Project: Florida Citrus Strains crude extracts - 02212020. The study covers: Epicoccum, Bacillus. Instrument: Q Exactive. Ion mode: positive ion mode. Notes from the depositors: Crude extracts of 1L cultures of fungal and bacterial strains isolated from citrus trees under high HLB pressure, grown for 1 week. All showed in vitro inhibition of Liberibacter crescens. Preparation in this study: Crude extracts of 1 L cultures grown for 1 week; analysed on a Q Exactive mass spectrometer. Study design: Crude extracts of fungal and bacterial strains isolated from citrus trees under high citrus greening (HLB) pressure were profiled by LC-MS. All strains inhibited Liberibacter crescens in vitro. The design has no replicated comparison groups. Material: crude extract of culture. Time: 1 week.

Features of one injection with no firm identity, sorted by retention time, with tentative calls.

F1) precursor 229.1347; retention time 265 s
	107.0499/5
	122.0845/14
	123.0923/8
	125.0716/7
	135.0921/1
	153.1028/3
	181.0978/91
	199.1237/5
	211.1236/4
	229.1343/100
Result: Ion C14H17N2O+, likely [M+H]+ of C14H16N2O; structure open.

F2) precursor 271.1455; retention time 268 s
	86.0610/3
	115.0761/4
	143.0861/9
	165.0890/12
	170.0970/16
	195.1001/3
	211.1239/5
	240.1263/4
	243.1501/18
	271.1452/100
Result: Best ion formula, uncertain: C16H19N2O2+. The call may need more than this one scan. (p = 0.56).
Annotated peaks: 86.0610 C4H8NO+ | 115.0761 C6H11O2+ | 143.0861 C11H11+ | 170.0970 C12H12N+ | 211.1239 C14H15N2+ (C2H4O2 lost) | 240.1263 C15H16N2O+• | 243.1501 C15H19N2O+ (CO lost) | 271.1452 C16H19N2O2+ (precursor)

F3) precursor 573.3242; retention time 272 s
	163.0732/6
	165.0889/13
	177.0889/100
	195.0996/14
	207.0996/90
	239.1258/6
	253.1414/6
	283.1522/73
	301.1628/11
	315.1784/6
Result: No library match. Formula candidates: C31H50NaO6S+, score 0.18.

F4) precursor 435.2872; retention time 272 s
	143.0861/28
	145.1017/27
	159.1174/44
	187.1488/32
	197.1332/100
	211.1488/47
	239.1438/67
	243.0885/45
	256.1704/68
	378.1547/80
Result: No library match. No formula scored well. Fragments with one fitting formula: 159.1174 C12H15+, 145.1017 C11H13+, 143.0861 C11H11+.

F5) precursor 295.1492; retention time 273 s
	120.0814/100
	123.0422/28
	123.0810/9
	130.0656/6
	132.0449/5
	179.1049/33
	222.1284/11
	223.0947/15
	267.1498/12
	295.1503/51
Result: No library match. No formula scored well. Fragments with one fitting formula: 130.0656 C9H8N+, 123.0810 C8H11O+, 120.0814 C8H10N+. Often a marker: 120.0814 (phenylalanine immonium); isomers are possible.

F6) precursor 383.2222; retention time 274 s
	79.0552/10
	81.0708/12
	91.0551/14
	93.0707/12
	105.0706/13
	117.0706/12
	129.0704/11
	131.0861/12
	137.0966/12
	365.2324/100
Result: Ion formula C24H31O4+; adduct and structure open. This scan alone may not settle the call. (p = 0.90).
Annotated peaks: 79.0552 C6H7+ | 81.0708 C6H9+ | 91.0551 C7H7+ | 93.0707 C7H9+ | 105.0706 C8H9+ | 117.0706 C9H9+ | 129.0704 C10H9+ | 131.0861 C10H11+ | 137.0966 C9H13O+

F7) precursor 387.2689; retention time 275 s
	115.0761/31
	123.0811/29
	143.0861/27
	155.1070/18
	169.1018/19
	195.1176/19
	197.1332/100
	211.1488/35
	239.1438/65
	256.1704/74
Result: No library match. Formula candidates: C20H39N2O3S+, score 0.76. Top candidate: [M+H]+ of C20H38N2O3S. Under C20H39N2O3S+: main product ions: 239.1438 C9H23N2O3S+, 211.1488 C16H19+, 197.1332 C15H17+, 169.1018 C13H13+, 155.1070 C9H15O2+, 143.0861 C11H11+, 123.0811 C8H11O+, 115.0761 C6H11O2+.

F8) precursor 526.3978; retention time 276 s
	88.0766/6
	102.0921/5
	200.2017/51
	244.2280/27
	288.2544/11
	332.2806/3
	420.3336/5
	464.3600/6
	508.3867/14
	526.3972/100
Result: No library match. Formula candidates: C26H56NO9+, score 0.81. Top candidate: [M+H]+ of C26H55NO9. Under C26H56NO9+: assigned ions: 508.3867 C26H54NO8+, 464.3600 C24H50NO7+, 420.3336 C22H46NO6+, 332.2806 C18H38NO4+, 288.2544 C16H34NO3+, 244.2280 C14H30NO2+, 200.2017 C12H26NO+, 102.0921 C5H12NO+, 88.0766 C4H10NO+. Losses from the precursor: H2O to 508.3867.

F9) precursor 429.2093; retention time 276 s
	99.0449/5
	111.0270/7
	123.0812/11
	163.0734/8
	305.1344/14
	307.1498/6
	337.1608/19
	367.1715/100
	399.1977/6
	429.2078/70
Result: Best ion formula, uncertain: C15H30N6NaO7+. Another ion of the same compound would help confirm this. (p = 0.73).
Annotated peaks: 99.0449 C5H7O2+ | 123.0812 C8H11O+ | 337.1608 C12H22N6NaO4+ (C3H8O3 lost) | 367.1715 C13H24N6NaO5+ (C2H6O2 lost) | 399.1977 C14H28N6NaO6+ (CH2O lost) | 429.2078 C15H30N6NaO7+ (precursor)

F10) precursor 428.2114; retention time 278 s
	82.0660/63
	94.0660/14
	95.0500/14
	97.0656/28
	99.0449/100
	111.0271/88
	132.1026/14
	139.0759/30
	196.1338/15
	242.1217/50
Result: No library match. Formula candidates: C21H34NO6S+, score 0.89. Top candidate: [M+H]+ of C21H33NO6S. Under C21H34NO6S+: main product ions: 242.1217 C12H20NO2S+, 196.1338 C11H18NO2+, 139.0759 C8H11O2+, 132.1026 C6H14NO2+, 111.0271 C6H7S+, 99.0449 C5H7O2+, 97.0656 C6H9O+, 95.0500 C6H7O+, 94.0660 C6H8N+, 82.0660 C5H8N+.

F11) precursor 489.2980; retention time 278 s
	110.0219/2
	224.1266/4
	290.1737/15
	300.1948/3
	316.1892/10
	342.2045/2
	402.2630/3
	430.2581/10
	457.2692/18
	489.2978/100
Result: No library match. No formula scored well.

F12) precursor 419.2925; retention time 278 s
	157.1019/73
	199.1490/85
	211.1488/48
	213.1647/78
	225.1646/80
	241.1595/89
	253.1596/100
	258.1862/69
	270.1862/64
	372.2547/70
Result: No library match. Formula candidates: C24H39N2O4+, score 0.70. Top candidate: [M+H]+ of C24H38N2O4. Under C24H39N2O4+: main product ions: 372.2547 C23H34NO3+, 270.1862 C18H24NO+, 258.1862 C17H24NO+, 241.1595 C17H21O+, 225.1646 C17H21+, 213.1647 C16H21+, 211.1488 C16H19+, 199.1490 C15H19+, 157.1019 C12H13+.

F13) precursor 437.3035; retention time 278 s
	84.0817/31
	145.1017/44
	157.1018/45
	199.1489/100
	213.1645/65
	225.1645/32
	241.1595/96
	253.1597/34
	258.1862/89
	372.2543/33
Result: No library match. No formula scored well. Fragments with one fitting formula: 157.1018 C12H13+, 145.1017 C11H13+, 84.0817 C5H10N+. Often a marker: 84.0817 (lysine or pipecolate immonium); isomers are possible.

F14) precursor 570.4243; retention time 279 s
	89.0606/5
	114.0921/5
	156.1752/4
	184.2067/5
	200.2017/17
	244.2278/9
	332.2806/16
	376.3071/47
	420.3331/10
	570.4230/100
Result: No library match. Formula candidates: C28H60NO10+, score 0.67. Under C28H60NO10+: fragments: 420.3331 C22H46NO6+, 376.3071 C20H42NO5+, 332.2806 C18H38NO4+, 244.2278 C14H30NO2+, 200.2017 C12H26NO+, 184.2067 C12H26N+, 156.1752 C10H22N+, 114.0921 C6H12NO+, 89.0606 C4H9O2+.

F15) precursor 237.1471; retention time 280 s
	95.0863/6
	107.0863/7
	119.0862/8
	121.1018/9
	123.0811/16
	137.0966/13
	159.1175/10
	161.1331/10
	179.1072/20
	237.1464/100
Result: Best ion formula, uncertain: C12H22NaO3+. (p = 0.59).
Annotated peaks: 95.0863 C7H11+ | 107.0863 C8H11+ | 119.0862 C9H11+ | 121.1018 C9H13+ | 123.0811 C8H11O+ | 137.0966 C9H13O+ | 159.1175 C12H15+ (H7NaO3 lost) | 161.1331 C12H17+ (H5NaO3 lost) | 237.1464 C12H22NaO3+ (precursor)

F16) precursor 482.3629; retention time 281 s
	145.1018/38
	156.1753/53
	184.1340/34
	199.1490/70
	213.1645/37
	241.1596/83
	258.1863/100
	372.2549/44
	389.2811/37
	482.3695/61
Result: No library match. Formula candidates: C31H48NO3+, score 0.34. Fragments with one fitting formula: 156.1753 C10H22N+, 145.1018 C11H13+.

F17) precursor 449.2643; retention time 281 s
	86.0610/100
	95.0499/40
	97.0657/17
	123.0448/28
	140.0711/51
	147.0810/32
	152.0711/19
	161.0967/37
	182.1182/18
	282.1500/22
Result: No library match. No formula scored well. Fragments with one fitting formula: 152.0711 C8H10NO2+, 140.0711 C7H10NO2+, 123.0448 C7H7O2+, 97.0657 C6H9O+, 95.0499 C6H7O+, 86.0610 C4H8NO+.

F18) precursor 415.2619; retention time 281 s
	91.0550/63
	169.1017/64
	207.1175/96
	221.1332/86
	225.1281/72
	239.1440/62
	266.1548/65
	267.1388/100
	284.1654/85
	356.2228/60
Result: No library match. Formula candidates: C24H35N2O4+, score 0.53; C19H40N2NaO4S+, score 0.13. Under C24H35N2O4+: main product ions: 356.2228 C22H30NO3+, 284.1654 C18H22NO2+, 267.1388 C18H19O2+, 266.1548 C18H20NO+, 239.1440 C17H19O+, 225.1281 C16H17O+, 221.1332 C17H17+, 207.1175 C16H15+, 169.1017 C13H13+, 91.0550 C7H7+.

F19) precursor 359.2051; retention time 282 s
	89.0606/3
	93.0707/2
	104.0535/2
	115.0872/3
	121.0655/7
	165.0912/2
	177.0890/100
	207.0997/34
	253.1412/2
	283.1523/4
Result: Ion formula C14H27N6O5+; adduct and structure open. Class: Organonitrogen compounds. (p = 0.97).
Annotated peaks: 121.0655 C8H9O+ | 177.0890 C7H9N6+
Candidates for C14H28N6O6 [M+H-H2O]+, with the chance of each: COCN(CO)c1nc(N(COC)COC)nc(N(COC)COC)n1 (0.30) | not listed (0.70)

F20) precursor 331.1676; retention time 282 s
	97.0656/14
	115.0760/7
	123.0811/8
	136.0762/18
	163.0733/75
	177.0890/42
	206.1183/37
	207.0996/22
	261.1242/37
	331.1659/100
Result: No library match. No formula scored well. Fragments with one fitting formula: 136.0762 C8H10NO+, 123.0811 C8H11O+, 115.0760 C6H11O2+, 97.0656 C6H9O+. Often a marker: 136.0762 (tyrosine immonium); isomers are possible.

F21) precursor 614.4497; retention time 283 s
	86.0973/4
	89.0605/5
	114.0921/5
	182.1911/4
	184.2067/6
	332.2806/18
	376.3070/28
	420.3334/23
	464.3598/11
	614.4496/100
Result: Best ion formula, uncertain: C30H64NO11+. (p = 0.68).
Annotated peaks: 86.0973 C5H12N+ | 89.0605 C4H9O2+ | 114.0921 C6H12NO+ | 182.1911 C12H24N+ | 184.2067 C12H26N+ | 332.2806 C18H38NO4+ | 376.3070 C20H42NO5+ | 420.3334 C22H46NO6+ | 464.3598 C24H50NO7+ | 614.4496 C30H64NO11+ (precursor)

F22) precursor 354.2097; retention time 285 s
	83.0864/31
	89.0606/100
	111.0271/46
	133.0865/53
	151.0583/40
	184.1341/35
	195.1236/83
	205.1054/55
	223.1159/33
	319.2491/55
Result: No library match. No formula scored well. Fragments with one fitting formula: 133.0865 C6H13O3+, 89.0606 C4H9O2+, 83.0864 C6H11+. Often a marker: 133.0865 (polyethylene glycol unit), 89.0606 (polyethylene glycol unit); isomers are possible.

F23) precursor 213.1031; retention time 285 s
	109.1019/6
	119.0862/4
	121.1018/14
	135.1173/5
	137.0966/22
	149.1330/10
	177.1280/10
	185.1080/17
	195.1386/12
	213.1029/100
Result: Best ion formula, uncertain: C13H13N2O+. Possibly formed in the source.

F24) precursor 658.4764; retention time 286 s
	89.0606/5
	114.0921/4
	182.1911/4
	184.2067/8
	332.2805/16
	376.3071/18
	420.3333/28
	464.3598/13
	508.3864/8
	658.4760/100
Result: Best ion formula, uncertain: C32H68NO12+. (p = 0.68).
Annotated peaks: 89.0606 C4H9O2+ | 114.0921 C6H12NO+ | 182.1911 C12H24N+ | 184.2067 C12H26N+ | 332.2805 C18H38NO4+ | 376.3071 C20H42NO5+ | 420.3333 C22H46NO6+ | 464.3598 C24H50NO7+ | 508.3864 C26H54NO8+ | 658.4760 C32H68NO12+ (precursor)
Candidates for C32H67NO12 [M+H]+, with the chance of each: CCCCCCCCN(CCOCCOCCOCCOCCOCCO)CCOCCOCCOCCOCCOCCO (in silico) (0.16) | not listed (0.84)

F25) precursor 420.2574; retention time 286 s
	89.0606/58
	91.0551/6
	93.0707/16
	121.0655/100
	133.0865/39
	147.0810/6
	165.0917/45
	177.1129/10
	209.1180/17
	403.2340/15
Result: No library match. Formula candidates: C18H39NNaO8+, score 0.84. Top candidate: [M+Na]+ of C18H39NO8. Under C18H39NNaO8+: main product ions: 209.1180 C12H17O3+, 177.1129 C8H17O4+, 165.0917 C10H13O2+, 147.0810 C10H11O+, 133.0865 C6H13O3+, 121.0655 C8H9O+, 93.0707 C7H9+, 91.0551 C7H7+, 89.0606 C4H9O2+.

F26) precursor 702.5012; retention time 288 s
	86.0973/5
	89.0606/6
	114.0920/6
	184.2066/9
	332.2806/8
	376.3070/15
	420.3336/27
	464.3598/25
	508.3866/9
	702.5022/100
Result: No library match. Formula candidates: C38H72NO8S+, score 0.42. Fragments with one fitting formula: 114.0920 C6H12NO+, 89.0606 C4H9O2+, 86.0973 C5H12N+. Often a marker: 89.0606 (polyethylene glycol unit), 86.0973 (leucine or isoleucine immonium); isomers are possible.

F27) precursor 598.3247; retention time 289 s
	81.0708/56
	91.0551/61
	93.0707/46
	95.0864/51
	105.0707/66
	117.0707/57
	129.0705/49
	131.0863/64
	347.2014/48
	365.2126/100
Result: Best ion formula, uncertain: C30H48NO11+. (p = 0.58).
Annotated peaks: 81.0708 C6H9+ | 91.0551 C7H7+ | 93.0707 C7H9+ | 95.0864 C7H11+ | 105.0707 C8H9+ | 117.0707 C9H9+ | 129.0705 C10H9+ | 131.0863 C10H11+

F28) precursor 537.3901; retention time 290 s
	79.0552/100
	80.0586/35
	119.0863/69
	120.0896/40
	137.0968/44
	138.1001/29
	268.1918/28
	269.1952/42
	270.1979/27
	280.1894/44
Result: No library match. No formula scored well. Fragments with one fitting formula: 137.0968 C9H13O+, 119.0863 C9H11+, 79.0552 C6H7+.

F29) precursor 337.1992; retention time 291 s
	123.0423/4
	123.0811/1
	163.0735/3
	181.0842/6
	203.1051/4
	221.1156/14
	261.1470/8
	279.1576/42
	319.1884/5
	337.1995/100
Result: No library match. Formula candidates: C17H30NaO5+, score 0.27; C15H33N2O2S2+, score 0.12. Losses from the precursor: H2O to 319.1884.

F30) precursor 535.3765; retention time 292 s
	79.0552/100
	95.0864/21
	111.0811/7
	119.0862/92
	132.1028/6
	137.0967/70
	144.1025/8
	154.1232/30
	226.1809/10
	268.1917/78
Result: Best ion formula, uncertain: C30H51N2O6+. (p = 0.84).
Annotated peaks: 79.0552 C6H7+ | 95.0864 C7H11+ | 111.0811 C7H11O+ | 119.0862 C9H11+ | 132.1028 C6H14NO2+ | 137.0967 C9H13O+ | 144.1025 C7H14NO2+ | 154.1232 C9H16NO+ | 226.1809 C13H24NO2+ | 268.1917 C15H26NO3+

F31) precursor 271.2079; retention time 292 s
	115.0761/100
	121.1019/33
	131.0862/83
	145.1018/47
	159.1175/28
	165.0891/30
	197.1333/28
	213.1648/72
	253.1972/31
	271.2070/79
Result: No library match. No formula scored well. Losses from the precursor: H2O to 253.1972. Fragments with one fitting formula: 159.1175 C12H15+, 145.1018 C11H13+, 131.0862 C10H11+, 121.1019 C9H13+.

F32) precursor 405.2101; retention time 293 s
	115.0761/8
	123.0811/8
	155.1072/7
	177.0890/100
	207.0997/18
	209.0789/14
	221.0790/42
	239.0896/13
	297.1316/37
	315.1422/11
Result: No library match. No formula scored well. Fragments with one fitting formula: 155.1072 C9H15O2+, 123.0811 C8H11O+, 115.0761 C6H11O2+.

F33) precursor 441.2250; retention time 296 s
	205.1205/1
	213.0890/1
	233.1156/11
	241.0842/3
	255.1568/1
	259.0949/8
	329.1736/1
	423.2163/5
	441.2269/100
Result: Ion C24H34NaO6+, likely [M+Na]+ of C24H34O6; structure open. Another ion of the same compound would help confirm this. (p = 0.84).
Annotated peaks: 205.1205 C11H18NaO2+ | 213.0890 C12H14NaO2+ | 233.1156 C12H18NaO3+ | 241.0842 C13H14NaO3+ | 259.0949 C13H16NaO4+ | 329.1736 C18H26NaO4+ | 423.2163 C24H32NaO5+ (H2O lost) | 441.2269 C24H34NaO6+ (precursor)

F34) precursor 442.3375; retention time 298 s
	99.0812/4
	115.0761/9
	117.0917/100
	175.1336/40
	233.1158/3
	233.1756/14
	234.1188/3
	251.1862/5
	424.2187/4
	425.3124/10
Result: Likely PPG (7), CC(O)COC(C)COC(C)COC(C)COC(C)COC(C)COC(C)CO (C21H44O8, [M+NH4]+). (p = 0.76).
Annotated peaks: 99.0812 C6H11O+ | 115.0761 C6H11O2+ | 117.0917 C6H13O2+ | 175.1336 C9H19O3+ | 233.1756 C12H25O4+ | 251.1862 C12H27O5+ | 425.3124 C21H45O8+ (NH3 lost)
Candidates for C21H44O8 [M+NH4]+, with the chance of each: PPG (7), CC(O)COC(C)COC(C)COC(C)COC(C)COC(C)COC(C)CO (0.76) | CC(O)COCC(C)OCC(C)OCC(C)OCC(C)OCC(C)OCC(C)O (0.04) | not listed (0.20)
